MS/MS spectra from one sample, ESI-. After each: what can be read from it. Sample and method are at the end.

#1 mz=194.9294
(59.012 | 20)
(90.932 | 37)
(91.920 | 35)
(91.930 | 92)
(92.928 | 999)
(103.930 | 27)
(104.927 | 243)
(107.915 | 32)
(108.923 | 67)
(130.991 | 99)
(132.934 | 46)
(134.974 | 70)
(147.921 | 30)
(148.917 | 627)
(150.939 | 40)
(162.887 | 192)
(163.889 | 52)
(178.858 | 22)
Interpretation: Likely inorganic or metal-containing ion. The spectrum may be mixed. tR 1391 s. Energy setting: 21.5.

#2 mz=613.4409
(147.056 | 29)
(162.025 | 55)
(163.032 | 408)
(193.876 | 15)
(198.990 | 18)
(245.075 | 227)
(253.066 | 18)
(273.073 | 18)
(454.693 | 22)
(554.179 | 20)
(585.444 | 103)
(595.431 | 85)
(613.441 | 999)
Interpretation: Losses from the precursor: H2O to 595.431, CO to 585.444. No formula scored well. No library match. tR 1032 s. Energy setting: 21.5.

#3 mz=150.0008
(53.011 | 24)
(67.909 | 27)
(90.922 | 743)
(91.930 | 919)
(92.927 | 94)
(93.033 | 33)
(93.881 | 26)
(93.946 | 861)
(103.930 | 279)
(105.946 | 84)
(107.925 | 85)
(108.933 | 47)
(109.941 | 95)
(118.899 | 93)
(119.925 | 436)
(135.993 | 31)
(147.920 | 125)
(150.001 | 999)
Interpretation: Likely inorganic or metal-containing ion. The spectrum may be mixed. tR 1177 s. Energy setting: 21.5.

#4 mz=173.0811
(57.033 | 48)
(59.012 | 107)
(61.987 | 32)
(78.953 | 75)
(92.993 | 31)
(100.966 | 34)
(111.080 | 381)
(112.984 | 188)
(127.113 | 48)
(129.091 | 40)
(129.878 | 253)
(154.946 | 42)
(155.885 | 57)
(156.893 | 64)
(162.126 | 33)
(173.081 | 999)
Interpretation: No formula scored well. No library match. The spectrum may be mixed. tR 1695 s. Energy setting: 21.5.

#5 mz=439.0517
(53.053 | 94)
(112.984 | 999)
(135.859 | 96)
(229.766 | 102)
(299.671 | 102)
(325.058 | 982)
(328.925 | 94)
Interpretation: Likely inorganic or metal-containing ion. tR 1189 s. Energy setting: 21.5.

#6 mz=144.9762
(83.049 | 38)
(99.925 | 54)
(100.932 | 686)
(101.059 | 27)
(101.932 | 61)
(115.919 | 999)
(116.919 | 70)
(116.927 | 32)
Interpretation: Likely inorganic or metal-containing ion. The spectrum may be mixed. tR 995 s. Energy setting: 21.5.

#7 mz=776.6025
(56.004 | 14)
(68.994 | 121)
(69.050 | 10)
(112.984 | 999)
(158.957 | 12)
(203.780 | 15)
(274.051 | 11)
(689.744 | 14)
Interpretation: Tentative composition C44H83NNaO8-. Another ion of the same compound would help confirm this. tR 1394 s. Energy setting: 21.5.

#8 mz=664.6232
(70.088 | 5)
(255.231 | 7)
(298.276 | 13) = C18H36NO2-
(337.347 | 13) = C23H45O-
(664.625 | 999) = precursor
Interpretation: Tentative composition C42H82NO4-. Another ion of the same compound would help confirm this. tR 1454 s. Energy setting: 21.5.

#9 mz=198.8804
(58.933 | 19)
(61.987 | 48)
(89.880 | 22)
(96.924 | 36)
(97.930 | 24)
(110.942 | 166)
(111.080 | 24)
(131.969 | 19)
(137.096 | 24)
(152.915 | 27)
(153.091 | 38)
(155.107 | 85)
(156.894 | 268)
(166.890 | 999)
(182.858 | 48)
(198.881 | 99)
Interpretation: Likely inorganic or metal-containing ion. The spectrum may be mixed. tR 1525 s. Energy setting: 21.5.

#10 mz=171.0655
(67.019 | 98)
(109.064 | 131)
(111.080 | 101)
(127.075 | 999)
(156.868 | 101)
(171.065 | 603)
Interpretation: Losses from the precursor: CO2 to 127.075. No formula scored well. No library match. tR 1389 s. Energy setting: 21.5.

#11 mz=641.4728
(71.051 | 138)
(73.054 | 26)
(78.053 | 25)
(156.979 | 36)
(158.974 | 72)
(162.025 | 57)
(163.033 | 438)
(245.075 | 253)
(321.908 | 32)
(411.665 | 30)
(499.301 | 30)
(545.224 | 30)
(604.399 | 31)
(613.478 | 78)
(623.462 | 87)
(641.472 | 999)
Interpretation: Losses from the precursor: H2O to 623.462, CO to 613.478. No formula scored well. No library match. tR 1219 s. Energy setting: 21.5.

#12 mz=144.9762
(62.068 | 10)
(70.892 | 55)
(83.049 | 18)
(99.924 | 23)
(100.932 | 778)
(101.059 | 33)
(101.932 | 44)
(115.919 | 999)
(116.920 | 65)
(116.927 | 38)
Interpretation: Likely inorganic or metal-containing ion. The spectrum may be mixed. tR 1134 s. Energy setting: 21.5.

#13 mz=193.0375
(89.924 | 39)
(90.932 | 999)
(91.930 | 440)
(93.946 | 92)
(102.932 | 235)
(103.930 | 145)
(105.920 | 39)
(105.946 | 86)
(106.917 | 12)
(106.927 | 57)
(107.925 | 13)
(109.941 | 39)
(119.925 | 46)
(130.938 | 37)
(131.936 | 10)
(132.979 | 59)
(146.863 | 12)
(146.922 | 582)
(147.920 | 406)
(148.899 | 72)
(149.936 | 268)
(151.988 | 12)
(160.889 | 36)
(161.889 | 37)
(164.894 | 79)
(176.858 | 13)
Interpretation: Likely inorganic or metal-containing ion. The spectrum may be mixed. tR 1173 s. Energy setting: 21.5.

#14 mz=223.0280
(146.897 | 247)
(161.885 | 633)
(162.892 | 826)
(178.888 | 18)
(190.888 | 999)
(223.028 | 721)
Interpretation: Likely inorganic or metal-containing ion. The spectrum may be mixed. tR 1710 s. Energy setting: 21.5.

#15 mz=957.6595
(70.890 | 269)
(106.104 | 54)
(135.982 | 51)
(144.013 | 46)
(163.032 | 137)
(287.121 | 127)
(741.502 | 57)
(911.655 | 999) = C55H92O8P- (loss of CH2O2)
Interpretation: Tentative composition C56H94O10P-. tR 1392 s. Energy setting: 21.5.

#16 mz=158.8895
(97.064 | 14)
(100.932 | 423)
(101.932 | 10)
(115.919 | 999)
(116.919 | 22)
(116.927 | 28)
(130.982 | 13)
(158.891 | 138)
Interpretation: Likely inorganic or metal-containing ion. The spectrum may be mixed. tR 1647 s. Energy setting: 21.5.

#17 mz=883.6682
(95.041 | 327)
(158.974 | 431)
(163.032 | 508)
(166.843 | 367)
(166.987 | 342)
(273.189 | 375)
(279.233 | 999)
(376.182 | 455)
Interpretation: Tentatively CCCCCC=CCC=CCCCCCCCC(=O)OCC1OC(OC2CCC3(C)C(=CCC4C3CCC3(C)C(C(C)CCC(CC)C(C)C)CCC43)C2)C(O)C(O)C1O or a related isomer (C53H90O7, [M+HCOO]-). tR 1440 s. Energy setting: 21.5.

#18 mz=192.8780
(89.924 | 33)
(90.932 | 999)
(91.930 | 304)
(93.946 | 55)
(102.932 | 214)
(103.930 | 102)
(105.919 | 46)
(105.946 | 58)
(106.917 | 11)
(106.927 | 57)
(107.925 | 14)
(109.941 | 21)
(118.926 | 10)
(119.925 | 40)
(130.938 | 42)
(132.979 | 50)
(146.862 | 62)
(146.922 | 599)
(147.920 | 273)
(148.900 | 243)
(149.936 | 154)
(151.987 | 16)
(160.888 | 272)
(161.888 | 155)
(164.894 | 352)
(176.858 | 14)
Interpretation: Likely inorganic or metal-containing ion. The spectrum may be mixed. tR 1527 s. Energy setting: 21.5.

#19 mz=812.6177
(68.941 | 714)
(69.993 | 24)
(79.959 | 27)
(82.888 | 24)
(100.932 | 47)
(115.919 | 102)
(116.848 | 27)
(156.190 | 22)
(158.975 | 254)
(249.195 | 23)
(279.202 | 30)
(279.233 | 999) = C18H31O2-
(293.249 | 288) = C19H33O2-
(339.327 | 110) = C22H43O2-
(353.343 | 340) = C23H45O2-
(461.323 | 25)
(545.576 | 24)
(550.391 | 77)
(595.920 | 26)
(812.617 | 816) = precursor
Interpretation: Likely formula C46H88NO8P ([M-H]-, ion C46H87NO8P-). Likely class: Glycerophospholipids. A better scan would help confirm this. tR 1334 s. Energy setting: 21.5.

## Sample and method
Organism or sample type: Solanum lycopersicum
Acquired on: Thermo Q Exactive Plus Orbitrap
Preparation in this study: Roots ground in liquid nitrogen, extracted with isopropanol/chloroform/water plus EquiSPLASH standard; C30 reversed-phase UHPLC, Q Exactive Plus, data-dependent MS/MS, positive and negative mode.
Sample metadata: strain: Moneymaker; method: C30 reversed phase, negative mode; treatment: control (no waterlogging); material: roots; extract: isopropanol/chloroform/methanol lipid extraction
Project: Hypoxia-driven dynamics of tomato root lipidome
